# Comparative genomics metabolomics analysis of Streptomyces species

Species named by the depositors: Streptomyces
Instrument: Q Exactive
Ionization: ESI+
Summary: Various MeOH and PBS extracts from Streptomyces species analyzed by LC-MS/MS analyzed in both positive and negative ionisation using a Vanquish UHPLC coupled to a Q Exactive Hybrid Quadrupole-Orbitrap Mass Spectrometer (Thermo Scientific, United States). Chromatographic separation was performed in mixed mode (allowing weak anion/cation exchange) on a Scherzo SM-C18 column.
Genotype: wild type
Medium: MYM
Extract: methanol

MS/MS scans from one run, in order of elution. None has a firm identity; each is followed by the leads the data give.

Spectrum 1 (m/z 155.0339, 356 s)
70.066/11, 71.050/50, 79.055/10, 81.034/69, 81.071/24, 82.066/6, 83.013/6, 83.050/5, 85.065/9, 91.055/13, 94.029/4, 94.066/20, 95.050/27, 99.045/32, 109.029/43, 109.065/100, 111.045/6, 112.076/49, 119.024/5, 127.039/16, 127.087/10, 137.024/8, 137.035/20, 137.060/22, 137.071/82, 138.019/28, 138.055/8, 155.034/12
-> Neutral losses: CO to 127.039, CH2O2 to 109.029, C2H2O3 to 81.034. Low-mass fragments fit 127.039 C6H7O3+, 111.045 C6H7O2+, 109.029 C6H5O2+, 99.045 C5H7O2+, 95.050 C6H7O+, 83.013 C4H3O2+, 81.034 C5H5O+.

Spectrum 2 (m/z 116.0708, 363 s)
70.066/100 "C4H8N+ (CH2O2 lost)", 74.932/7, 74.938/3, 75.027/6, 93.037/26, 116.071/28 "C5H10NO2+ (precursor)"
-> [M+H]+ of C5H9NO2; probably Proline, O=C(O)C1CCCN1 or a near isomer. Class: Carboxylic acids and derivatives.
Possible structures for C5H9NO2 [M+H]+ (probability): Proline, O=C(O)C1CCCN1, p=0.23 | other, p=0.77

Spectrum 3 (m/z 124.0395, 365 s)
78.034/1 "C5H4N+ (CH2O2 lost)", 79.055/1, 80.050/6 "C5H6N+ (CO2 lost)", 81.071/1, 82.066/1, 96.045/10 "C5H6NO+ (CO lost)", 96.081/2, 112.040/10, 124.040/100 "C6H6NO2+ (precursor)"
-> Likely formula C6H5NO2 ([M+H]+, ion C6H6NO2+).

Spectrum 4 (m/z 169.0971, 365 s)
70.066/63 "C4H8N+ (C4H5NO2 lost)", 72.045/7 "C3H6NO+ (C5H7NO lost)", 95.061/3 "C5H7N2+ (C3H6O2 lost)", 96.081/4 "C6H10N+ (C2H3NO2 lost)", 98.061/20 "C5H8NO+ (C3H5NO lost)", 107.061/2, 109.076/2, 121.076/4 "C7H9N2+ (CH4O2 lost)", 122.084/5, 123.092/2, 124.076/2, 133.076/7 "C8H9N2+ (2 H2O lost)", 141.102/7 "C7H13N2O+ (CO lost)", 145.924/3, 151.087/24 "C8H11N2O+ (H2O lost)", 169.097/100 "C8H13N2O2+ (precursor)"
-> [M+H]+ of C8H12N2O2; best candidate, uncertain: Cyclo(-Ala-Pro), CC1N=C(O)C2CCCN2C1=O.
Possible structures for C8H12N2O2 [M+H]+ (probability): Cyclo(-Ala-Pro), CC1N=C(O)C2CCCN2C1=O, p=0.66 | N-prop-2-enoylpyrrolidine-2-carboxamide, C=CC(=O)NC(=O)C1CCCN1, p=0.04 | other, p=0.30

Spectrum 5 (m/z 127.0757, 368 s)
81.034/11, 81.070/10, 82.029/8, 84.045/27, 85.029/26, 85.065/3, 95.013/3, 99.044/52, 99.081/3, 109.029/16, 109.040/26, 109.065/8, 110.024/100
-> Likely formula C7H10O2 ([M+H]+, ion C7H11O2+).

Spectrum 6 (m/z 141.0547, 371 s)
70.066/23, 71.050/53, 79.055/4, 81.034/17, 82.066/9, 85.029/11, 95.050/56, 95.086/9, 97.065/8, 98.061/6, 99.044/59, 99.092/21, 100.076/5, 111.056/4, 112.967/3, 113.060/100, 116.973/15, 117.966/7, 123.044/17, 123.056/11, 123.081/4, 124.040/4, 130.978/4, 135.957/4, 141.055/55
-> Neutral losses: CO to 113.060, C2H2O to 99.044, CH2O2 to 95.050, C2H4O2 to 81.034. Low-mass fragments fit 123.044 C7H7O2+, 113.060 C6H9O2+, 99.044 C5H7O2+, 97.065 C6H9O+, 95.050 C6H7O+, 85.029 C4H5O2+, 81.034 C5H5O+, 71.050 C4H7O+.

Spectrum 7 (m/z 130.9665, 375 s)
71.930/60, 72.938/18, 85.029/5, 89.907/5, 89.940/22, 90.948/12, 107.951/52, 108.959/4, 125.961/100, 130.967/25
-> Reads as inorganic or metal-containing ion.

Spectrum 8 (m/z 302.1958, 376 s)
81.070/10 "C6H9+", 82.074/7, 84.081/7, 85.085/4, 86.097/8, 102.092/100, 103.095/48, 123.117/13 "C9H15+", 124.120/24, 186.168/4, 245.081/4, 263.092/5, 275.093/7
-> Tentative composition C15H28NO5+. A better scan would help confirm this.

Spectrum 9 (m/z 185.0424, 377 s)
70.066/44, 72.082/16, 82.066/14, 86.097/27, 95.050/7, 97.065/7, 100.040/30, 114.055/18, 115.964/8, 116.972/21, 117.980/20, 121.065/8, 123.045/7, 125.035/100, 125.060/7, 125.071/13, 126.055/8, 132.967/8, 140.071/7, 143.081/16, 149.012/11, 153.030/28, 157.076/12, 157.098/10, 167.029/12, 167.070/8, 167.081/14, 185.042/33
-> Low-mass fragments fit 153.030 C6H5N2O3+, 125.035 C5H5N2O2+.

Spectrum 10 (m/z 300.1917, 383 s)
70.066/86 "C4H8N+", 86.097/20 "C5H12N+", 98.060/3, 150.078/4, 183.149/10 "C10H19N2O+", 187.108/100 "C8H15N2O3+", 211.144/13 "C11H19N2O2+ (C3H7NO2 lost)", 300.192/16 "C14H26N3O4+ (precursor)"
-> Likely formula C14H25N3O4 ([M+H]+, ion C14H26N3O4+).
Possible structures for C14H25N3O4 [M+H]+ (probability): Ile-Pro-Ala, CCC(C)C(N)C(=O)N1CCCC1C(=O)NC(C)C(=O)O, p=0.16 | Leu-Pro-Ala, CC(C)CC(N)C(=O)N1CCCC1C(=O)NC(C)C(=O)O, p=0.11 | other, p=0.73

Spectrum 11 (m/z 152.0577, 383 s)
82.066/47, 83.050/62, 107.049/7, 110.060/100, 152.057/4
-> Low-mass fragments fit 110.060 C6H8NO+, 107.049 C7H7O+, 83.050 C5H7O+, 82.066 C5H8N+.

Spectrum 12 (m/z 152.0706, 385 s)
70.066/12 "C4H8N+ (C4H2O2 lost)", 80.050/21 "C5H6N+ (C3H4O2 lost)", 82.066/39 "C5H8N+ (C3H2O2 lost)", 83.050/26 "C5H7O+ (C3H3NO lost)", 83.069/11, 84.045/10 "C4H6NO+ (C4H4O lost)", 84.053/16, 84.081/17, 85.053/18, 92.050/22 "C6H6N+ (C2H4O2 lost)", 100.040/10 "C4H6NO2+ (C4H4 lost)", 108.045/62 "C6H6NO+ (C2H4O lost)", 108.056/22, 108.081/34 "C7H10N+ (CO2 lost)", 109.065/9 "C7H9O+ (HNCO lost)", 110.060/71 "C6H8NO+ (C2H2O lost)", 111.044/29 "C6H7O2+ (C2H3N lost)", 111.064/17, 112.040/39 "C5H6NO2+ (C3H4 lost)", 112.066/31, 112.076/16, 125.961/19, 126.037/17, 126.055/35 "C6H8NO2+ (C2H2 lost)", 126.091/19, 135.945/20, 136.039/100 "C7H6NO2+ (CH4 lost)", 136.076/54
-> Likely formula C8H9NO2 ([M+H]+, ion C8H10NO2+).

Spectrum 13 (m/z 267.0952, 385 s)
74.061/17 "C3H8NO+", 75.064/4, 120.081/5 "C8H10N+", 121.085/8, 136.062/100, 166.086/4 "C9H12NO2+", 167.090/7, 181.067/6, 240.104/12
-> Likely formula C10H16N2O5 ([M+Na]+, ion C10H16N2NaO5+). Another ion of the same compound would help confirm this.

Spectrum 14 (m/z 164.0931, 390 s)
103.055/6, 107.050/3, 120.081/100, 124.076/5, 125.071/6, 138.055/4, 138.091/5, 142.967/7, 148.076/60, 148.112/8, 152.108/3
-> Low-mass fragments fit 125.071 C6H9N2O+, 124.076 C7H10NO+, 120.081 C8H10N+, 103.055 C8H7+. Possible markers: 120.081 (phenylalanine immonium).

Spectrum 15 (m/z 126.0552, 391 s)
80.050/100 "C5H6N+ (CH2O2 lost)", 84.960/23, 97.076/8, 98.074/5, 98.080/36, 102.971/8, 107.951/3, 108.045/48 "C6H6NO+ (H2O lost)", 120.981/6, 126.055/46 "C6H8NO2+ (precursor)"
-> Likely formula C6H7NO2 ([M+H]+, ion C6H8NO2+).
Possible structures for C6H7NO2 [M+H]+ (probability): 4-Aminocatechol, Nc1ccc(O)c(O)c1, p=0.19 | other, p=0.81
